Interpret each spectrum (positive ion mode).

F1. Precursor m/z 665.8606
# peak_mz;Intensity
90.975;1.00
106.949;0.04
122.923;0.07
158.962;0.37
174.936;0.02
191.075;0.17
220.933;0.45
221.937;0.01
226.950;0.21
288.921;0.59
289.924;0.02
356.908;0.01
Likely inorganic or metal-containing ion. Estimated probability 0.80. Energy setting: 50.

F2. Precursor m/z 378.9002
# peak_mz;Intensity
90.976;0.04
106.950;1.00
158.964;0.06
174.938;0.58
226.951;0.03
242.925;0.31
Likely inorganic or metal-containing ion. Estimated probability 0.80. Energy setting: 20.

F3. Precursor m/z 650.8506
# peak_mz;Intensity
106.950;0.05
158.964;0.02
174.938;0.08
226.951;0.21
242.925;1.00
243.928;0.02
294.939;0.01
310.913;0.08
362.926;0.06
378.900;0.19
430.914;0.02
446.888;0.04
Likely inorganic or metal-containing ion. Estimated probability 0.80. Energy setting: 20.

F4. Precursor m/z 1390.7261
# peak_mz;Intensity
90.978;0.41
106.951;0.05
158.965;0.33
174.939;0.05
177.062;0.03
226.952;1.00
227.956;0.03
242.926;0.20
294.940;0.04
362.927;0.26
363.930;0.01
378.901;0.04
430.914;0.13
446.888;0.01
Probably not a sample metabolite as such: salt cluster ion, C19H6O21F27Na10K2+. Estimated probability 0.80. Energy setting: 50.

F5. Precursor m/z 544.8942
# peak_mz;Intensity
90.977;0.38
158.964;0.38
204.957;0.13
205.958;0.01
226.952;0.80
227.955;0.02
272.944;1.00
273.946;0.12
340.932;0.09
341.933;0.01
Likely inorganic or metal-containing ion. Estimated probability 0.80. Energy setting: 25.

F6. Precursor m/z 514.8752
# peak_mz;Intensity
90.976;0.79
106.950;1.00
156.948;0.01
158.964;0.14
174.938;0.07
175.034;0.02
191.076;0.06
Likely inorganic or metal-containing ion. Estimated probability 0.80. Energy setting: 50.

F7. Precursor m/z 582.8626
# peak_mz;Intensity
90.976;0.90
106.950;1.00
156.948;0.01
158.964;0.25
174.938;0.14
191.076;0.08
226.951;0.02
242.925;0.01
Likely inorganic or metal-containing ion. Estimated probability 0.80. Energy setting: 50.

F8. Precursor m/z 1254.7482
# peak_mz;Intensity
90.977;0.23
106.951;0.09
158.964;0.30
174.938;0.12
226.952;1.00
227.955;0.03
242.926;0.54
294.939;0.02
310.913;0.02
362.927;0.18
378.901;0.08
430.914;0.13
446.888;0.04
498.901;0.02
Probably not a sample metabolite as such: salt cluster ion, C17H6O19F24Na9K2+. Estimated probability 0.80. Energy setting: 25.

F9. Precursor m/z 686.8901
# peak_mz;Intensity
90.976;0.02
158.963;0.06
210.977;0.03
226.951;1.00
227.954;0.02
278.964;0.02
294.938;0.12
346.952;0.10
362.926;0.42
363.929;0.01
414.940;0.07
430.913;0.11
Likely inorganic or metal-containing ion. Estimated probability 0.80. Energy setting: 20.

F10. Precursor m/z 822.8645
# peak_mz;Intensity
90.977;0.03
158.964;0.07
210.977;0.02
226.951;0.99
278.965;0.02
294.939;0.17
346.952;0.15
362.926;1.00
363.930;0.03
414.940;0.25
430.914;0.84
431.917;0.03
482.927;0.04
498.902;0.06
Probably not a sample metabolite as such: salt cluster ion, C12H24O22S2Na7K2+. Estimated probability 0.53. Energy setting: 20.

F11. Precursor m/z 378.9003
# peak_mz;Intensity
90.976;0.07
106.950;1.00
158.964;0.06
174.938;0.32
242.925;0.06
Likely inorganic or metal-containing ion. Estimated probability 0.80. Energy setting: 25.

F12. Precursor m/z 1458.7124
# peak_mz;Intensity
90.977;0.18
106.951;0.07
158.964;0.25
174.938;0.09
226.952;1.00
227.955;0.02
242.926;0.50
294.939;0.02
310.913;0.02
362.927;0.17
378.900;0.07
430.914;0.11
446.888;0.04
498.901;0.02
Probably not a sample metabolite as such: salt cluster ion, C22H4O22F30Na10K+. Estimated probability 0.61. Energy setting: 25.

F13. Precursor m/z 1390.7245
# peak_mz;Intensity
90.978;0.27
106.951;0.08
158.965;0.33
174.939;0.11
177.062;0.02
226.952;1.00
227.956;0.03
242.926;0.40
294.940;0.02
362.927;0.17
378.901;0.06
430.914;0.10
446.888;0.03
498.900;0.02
Probably not a sample metabolite as such: salt cluster ion, C19H6O21F27Na10K2+. Estimated probability 0.80. Energy setting: 30.

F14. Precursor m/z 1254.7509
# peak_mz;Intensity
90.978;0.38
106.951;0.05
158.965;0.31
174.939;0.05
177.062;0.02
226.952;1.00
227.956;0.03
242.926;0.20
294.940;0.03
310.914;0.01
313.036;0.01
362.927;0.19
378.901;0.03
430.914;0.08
Probably not a sample metabolite as such: salt cluster ion, C17H6O19F24Na9K2+. Estimated probability 0.80. Energy setting: 50.

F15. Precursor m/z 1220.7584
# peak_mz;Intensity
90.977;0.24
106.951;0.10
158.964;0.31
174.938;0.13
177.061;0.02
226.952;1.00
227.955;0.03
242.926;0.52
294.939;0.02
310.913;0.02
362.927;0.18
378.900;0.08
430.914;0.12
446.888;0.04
Probably not a sample metabolite as such: salt cluster ion, C16H4N2O22F21Na9K+. Estimated probability 0.82. Energy setting: 25.

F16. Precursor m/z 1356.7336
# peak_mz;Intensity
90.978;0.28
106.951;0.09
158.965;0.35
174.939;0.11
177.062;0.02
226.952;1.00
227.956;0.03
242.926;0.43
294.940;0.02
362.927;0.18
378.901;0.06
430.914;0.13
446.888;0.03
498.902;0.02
Probably not a sample metabolite as such: salt cluster ion, C18H4N2O24F24Na10K+. Estimated probability 0.80. Energy setting: 30.

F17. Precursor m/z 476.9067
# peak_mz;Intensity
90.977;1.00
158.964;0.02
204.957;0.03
Likely inorganic or metal-containing ion. This scan alone may not settle the call. Estimated probability 0.78. Energy setting: 50.

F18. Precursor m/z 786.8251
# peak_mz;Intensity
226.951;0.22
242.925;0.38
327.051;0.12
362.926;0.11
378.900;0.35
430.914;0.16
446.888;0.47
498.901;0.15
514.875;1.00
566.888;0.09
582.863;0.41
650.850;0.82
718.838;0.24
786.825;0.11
Probably not a sample metabolite as such: salt cluster ion, C11H7O18F6Na9K+. Estimated probability 0.89. Energy setting: 10.

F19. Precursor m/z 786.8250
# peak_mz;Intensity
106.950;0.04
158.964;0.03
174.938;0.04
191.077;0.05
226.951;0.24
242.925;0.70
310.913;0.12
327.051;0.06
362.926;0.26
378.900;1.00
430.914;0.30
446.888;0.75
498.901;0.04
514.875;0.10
Probably not a sample metabolite as such: salt cluster ion, C11H7O18F6Na9K+. Estimated probability 0.89. Energy setting: 20.

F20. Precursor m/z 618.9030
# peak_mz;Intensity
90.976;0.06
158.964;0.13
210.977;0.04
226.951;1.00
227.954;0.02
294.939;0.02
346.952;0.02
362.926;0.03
Likely inorganic or metal-containing ion. Estimated probability 0.80. Energy setting: 25.

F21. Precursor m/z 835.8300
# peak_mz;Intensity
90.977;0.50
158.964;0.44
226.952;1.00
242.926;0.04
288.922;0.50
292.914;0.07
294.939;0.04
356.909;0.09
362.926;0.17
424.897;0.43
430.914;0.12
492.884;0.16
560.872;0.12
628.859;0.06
Probably not a sample metabolite as such: salt cluster ion, C11H14NO24Na11K+. Estimated probability 0.54. Energy setting: 30.

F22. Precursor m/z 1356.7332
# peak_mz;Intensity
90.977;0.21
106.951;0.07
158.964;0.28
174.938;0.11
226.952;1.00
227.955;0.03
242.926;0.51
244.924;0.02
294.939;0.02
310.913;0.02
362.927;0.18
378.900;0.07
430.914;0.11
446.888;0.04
Probably not a sample metabolite as such: salt cluster ion, C18H4N2O24F24Na10K+. Estimated probability 0.80. Energy setting: 25.

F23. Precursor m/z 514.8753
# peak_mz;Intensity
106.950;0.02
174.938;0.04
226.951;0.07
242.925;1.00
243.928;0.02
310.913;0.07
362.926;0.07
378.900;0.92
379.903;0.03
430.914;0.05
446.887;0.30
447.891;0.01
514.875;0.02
Likely inorganic or metal-containing ion. Estimated probability 0.80. Energy setting: 10.

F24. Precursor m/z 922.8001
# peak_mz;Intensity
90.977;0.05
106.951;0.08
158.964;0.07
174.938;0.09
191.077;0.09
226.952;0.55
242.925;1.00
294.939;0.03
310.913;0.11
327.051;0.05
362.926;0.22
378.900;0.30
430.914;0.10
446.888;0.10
Probably not a sample metabolite as such: salt cluster ion, C13H9O22F6Na11K+. Estimated probability 0.90. Energy setting: 30.

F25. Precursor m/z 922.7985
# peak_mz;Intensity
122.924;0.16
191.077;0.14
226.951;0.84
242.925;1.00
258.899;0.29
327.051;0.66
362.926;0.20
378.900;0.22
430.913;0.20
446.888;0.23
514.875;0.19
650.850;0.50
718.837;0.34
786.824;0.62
Probably not a sample metabolite as such: salt cluster ion, C13H9O22F6Na11K+. This scan alone may not settle the call. Estimated probability 0.89. Energy setting: 10.

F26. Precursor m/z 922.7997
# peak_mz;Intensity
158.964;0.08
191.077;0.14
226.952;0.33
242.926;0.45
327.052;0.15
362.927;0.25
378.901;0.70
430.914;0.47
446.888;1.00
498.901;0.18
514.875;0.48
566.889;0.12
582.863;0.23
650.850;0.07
Probably not a sample metabolite as such: salt cluster ion, C13H9O22F6Na11K+. Estimated probability 0.90. Energy setting: 20.

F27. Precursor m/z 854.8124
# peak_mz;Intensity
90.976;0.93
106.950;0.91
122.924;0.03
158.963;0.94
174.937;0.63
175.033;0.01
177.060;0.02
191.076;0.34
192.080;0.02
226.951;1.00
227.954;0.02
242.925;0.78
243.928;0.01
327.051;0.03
Probably not a sample metabolite as such: salt cluster ion, C12H8O20F6Na10K+. This scan alone may not settle the call. Estimated probability 0.85. Energy setting: 50.

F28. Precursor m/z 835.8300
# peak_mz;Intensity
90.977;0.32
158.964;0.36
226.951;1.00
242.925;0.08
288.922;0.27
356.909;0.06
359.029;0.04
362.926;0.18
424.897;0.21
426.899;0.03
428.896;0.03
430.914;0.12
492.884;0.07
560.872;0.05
Probably not a sample metabolite as such: salt cluster ion, C11H14NO24Na11K+. Estimated probability 0.54. Energy setting: 25.

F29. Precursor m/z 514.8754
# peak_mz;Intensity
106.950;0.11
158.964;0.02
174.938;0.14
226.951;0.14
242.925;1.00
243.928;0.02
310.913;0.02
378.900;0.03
Likely inorganic or metal-containing ion. Estimated probability 0.80. Energy setting: 20.

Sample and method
Study organism: Homo sapiens
Data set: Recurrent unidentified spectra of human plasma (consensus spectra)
